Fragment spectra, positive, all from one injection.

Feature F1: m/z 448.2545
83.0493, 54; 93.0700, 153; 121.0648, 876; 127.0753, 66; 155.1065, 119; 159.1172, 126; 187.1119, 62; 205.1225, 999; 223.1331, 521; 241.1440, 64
Tentative composition C21H38NO9+. Retention 90 s.
Peak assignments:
- 83.0493 C5H7O+
- 93.0700 C7H9+
- 121.0648 C8H9O+
- 127.0753 C7H11O2+
- 155.1065 C9H15O2+
- 159.1172 C12H15+
- 187.1119 C13H15O+
- 205.1225 C13H17O2+
- 223.1331 C13H19O3+
- 241.1440 C13H21O4+

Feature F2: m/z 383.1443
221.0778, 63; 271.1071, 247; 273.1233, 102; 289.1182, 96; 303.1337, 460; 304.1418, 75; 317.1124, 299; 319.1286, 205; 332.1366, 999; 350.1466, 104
Tentative formulas, best first: C17H23N2O8+, score 0.27; C13H29NaO9P+, score 0.18. Neutral losses: CH2O2 + H2O to 319.1286. Retention 107 s.

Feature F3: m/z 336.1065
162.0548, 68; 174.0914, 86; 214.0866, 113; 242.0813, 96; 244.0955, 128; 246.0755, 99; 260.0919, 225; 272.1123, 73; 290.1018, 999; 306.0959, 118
Likely formula C16H17NO7 ([M+H]+, ion C16H18NO7+). Retention 94 s.
Peak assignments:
- 162.0548 C9H8NO2+
- 174.0914 C11H12NO+
- 214.0866 C13H12NO2+
- 242.0813 C14H12NO3+ (loss of C2H6O4)
- 246.0755 C13H12NO4+ (loss of C3H6O3)
- 260.0919 C14H14NO4+ (loss of C2H4O3)
- 290.1018 C15H16NO5+ (loss of CH2O2)
Ranked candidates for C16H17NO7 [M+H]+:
- Salfredin A7, CC(C(=O)O)C1Cc2c(cc3c(c2O)CN(C(C)C(=O)O)C3=O)O1, p=0.13
- CCN1C(=O)c2c(cc3c(c2O)OCO3)C2=CC(O)C(O)C(O)C21, p=0.03
- other, p=0.84

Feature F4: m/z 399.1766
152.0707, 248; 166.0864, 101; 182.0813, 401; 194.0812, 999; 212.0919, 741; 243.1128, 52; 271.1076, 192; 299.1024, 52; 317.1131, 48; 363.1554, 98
Tentative composition C18H27N2O8+. Retention 101 s.
Peak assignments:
- 152.0707 C8H10NO2+
- 166.0864 C9H12NO2+
- 182.0813 C9H12NO3+
- 194.0812 C10H12NO3+
- 212.0919 C10H14NO4+
- 271.1076 C15H15N2O3+
- 299.1024 C16H15N2O4+
- 317.1131 C16H17N2O5+ (loss of C2H10O3)
- 363.1554 C18H23N2O6+ (loss of 2 H2O)

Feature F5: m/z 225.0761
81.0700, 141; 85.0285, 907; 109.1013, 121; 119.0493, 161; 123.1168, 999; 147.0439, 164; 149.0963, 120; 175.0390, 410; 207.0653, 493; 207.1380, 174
[M+H]+ of C11H12O5, probably Sinapic acid, COc1cc(C=CC(=O)O)cc(OC)c1O. Likely class: Cinnamic acids and derivatives. Retention 110 s.
Peak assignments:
- 81.0700 C6H9+
- 85.0285 C4H5O2+
- 109.1013 C8H13+
- 119.0493 C8H7O+
- 147.0439 C9H7O2+ coumaroyl acylium
- 175.0390 C10H7O3+ (loss of CH6O2)
- 207.0653 C11H11O4+ (loss of H2O)
Ranked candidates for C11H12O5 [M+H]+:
- Sinapic acid, COc1cc(C=CC(=O)O)cc(OC)c1O, p=0.78
- other, p=0.22

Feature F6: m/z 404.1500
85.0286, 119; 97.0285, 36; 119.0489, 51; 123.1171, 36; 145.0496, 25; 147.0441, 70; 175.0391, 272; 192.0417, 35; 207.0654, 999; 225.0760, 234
Tentative formulas, best first: C24H22NO5+, score 0.86. Under C24H22NO5+: peaks explained: 225.0760 C11H13O5+, 207.0654 C11H11O4+, 175.0391 C10H7O3+, 147.0441 C9H7O2+, 119.0489 C8H7O+, 85.0286 C4H5O2+. Retention 109 s.

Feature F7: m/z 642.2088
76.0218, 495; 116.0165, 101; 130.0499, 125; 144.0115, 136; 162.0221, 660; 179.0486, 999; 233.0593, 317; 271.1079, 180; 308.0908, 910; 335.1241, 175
Tentative composition C26H36N5O12S+. Likely class: Carboxylic acids and derivatives. Retention 107 s.
Peak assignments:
- 76.0218 C2H6NS+
- 116.0165 C4H6NOS+
- 130.0499 C5H8NO3+
- 144.0115 C5H6NO2S+
- 162.0221 C5H8NO3S+

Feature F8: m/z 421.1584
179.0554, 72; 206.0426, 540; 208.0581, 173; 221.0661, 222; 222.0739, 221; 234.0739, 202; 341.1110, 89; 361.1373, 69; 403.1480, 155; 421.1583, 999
Tentative composition C18H26N2NaO8+. Retention 102 s.
Peak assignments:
- 179.0554 C6H11O6+
- 206.0426 C8H9NNaO4+
- 208.0581 C8H11NNaO4+
- 221.0661 C8H13O7+
- 222.0739 C9H13NNaO4+
- 234.0739 C10H13NNaO4+
- 361.1373 C16H22N2NaO6+ (loss of C2H4O2)
- 403.1480 C18H24N2NaO7+ (loss of H2O)
- 421.1583 C18H26N2NaO8+ precursor

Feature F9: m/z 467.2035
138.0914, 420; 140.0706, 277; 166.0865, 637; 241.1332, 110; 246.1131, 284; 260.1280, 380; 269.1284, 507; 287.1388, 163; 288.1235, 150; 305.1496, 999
Tentative composition C22H31N2O9+. Retention 104 s.
Peak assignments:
- 138.0914 C8H12NO+
- 140.0706 C7H10NO2+
- 166.0865 C9H12NO2+
- 241.1332 C15H17N2O+
- 246.1131 C14H16NO3+
- 260.1280 C15H18NO3+
- 269.1284 C16H17N2O2+
- 287.1388 C16H19N2O3+
- 288.1235 C16H18NO4+
- 305.1496 C16H21N2O4+

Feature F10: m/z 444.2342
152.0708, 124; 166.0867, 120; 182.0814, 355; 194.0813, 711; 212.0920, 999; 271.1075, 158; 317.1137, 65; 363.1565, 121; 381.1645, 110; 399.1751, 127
Tentative formulas, best first: C20H34N3O8+, score 0.26. Neutral losses: C2H7N to 399.1751. Fragments with one fitting formula: 166.0867 C9H12NO2+, 152.0708 C8H10NO2+. Retention 103 s.

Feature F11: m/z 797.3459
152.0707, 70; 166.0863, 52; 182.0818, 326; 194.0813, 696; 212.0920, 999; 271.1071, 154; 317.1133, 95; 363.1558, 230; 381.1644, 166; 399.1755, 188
Tentative composition C36H53N4O16+. Retention 102 s.
Peak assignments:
- 152.0707 C8H10NO2+
- 166.0863 C9H12NO2+
- 182.0818 C9H12NO3+
- 194.0813 C10H12NO3+
- 212.0920 C10H14NO4+
- 271.1071 C15H15N2O3+
- 317.1133 C16H17N2O5+
- 363.1558 C18H23N2O6+

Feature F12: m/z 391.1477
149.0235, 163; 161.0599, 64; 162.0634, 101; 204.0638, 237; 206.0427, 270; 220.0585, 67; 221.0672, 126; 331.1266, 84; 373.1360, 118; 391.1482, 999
Neutral losses: H2O to 373.1360, C2H4O2 to 331.1266. Retention 104 s.

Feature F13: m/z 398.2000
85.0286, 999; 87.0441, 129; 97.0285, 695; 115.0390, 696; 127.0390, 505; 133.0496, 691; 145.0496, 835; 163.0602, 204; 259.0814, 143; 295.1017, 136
[M+NH4]+ of C16H28O10; a weak lead is C=C(C)CCOC1OC(COC2OCC(O)C(O)C2O)C(O)C(O)C1O or something close to it. Likely class: Fatty Acyls. Retention 105 s.
Peak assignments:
- 85.0286 C4H5O2+
- 87.0441 C4H7O2+
- 97.0285 C5H5O2+
- 115.0390 C5H7O3+
- 127.0390 C6H7O3+
- 133.0496 C5H9O4+
- 145.0496 C6H9O4+
- 163.0602 C6H11O5+
- 295.1017 C11H19O9+
Ranked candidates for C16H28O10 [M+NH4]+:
- C=C(C)CCOC1OC(COC2OCC(O)C(O)C2O)C(O)C(O)C1O, p=0.08
- C=C(C)CCOC1OC(COC2OC(CO)C(O)C2O)C(O)C(O)C1O, p=0.05
- CCC=CCOC1OC(COC2OCC(O)C(O)C2O)C(O)C(O)C1O, p=0.05
- other, p=0.82

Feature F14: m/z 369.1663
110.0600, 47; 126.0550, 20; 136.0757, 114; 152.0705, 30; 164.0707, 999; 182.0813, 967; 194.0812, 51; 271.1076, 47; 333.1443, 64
Tentative composition C17H25N2O7+. Another ion of the same compound would help confirm this. Retention 99 s.
Peak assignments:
- 110.0600 C6H8NO+
- 136.0757 C8H10NO+
- 164.0707 C9H10NO2+
- 182.0813 C9H12NO3+
- 194.0812 C10H12NO3+
- 271.1076 C15H15N2O3+ (loss of C2H10O4)
- 333.1443 C17H21N2O5+ (loss of 2 H2O)

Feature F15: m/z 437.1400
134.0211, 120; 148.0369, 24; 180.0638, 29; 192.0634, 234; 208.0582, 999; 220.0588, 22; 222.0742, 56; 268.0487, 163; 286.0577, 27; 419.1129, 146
Unknown. Retention 102 s.

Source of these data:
Species: Cucumis melo (melon)
Mass spectrometer: Q Exactive
Run details: time: 5 days; treatment: Pseudomonas chlororaphis 1606 alone; material: leaves
Project: bacterized leaves
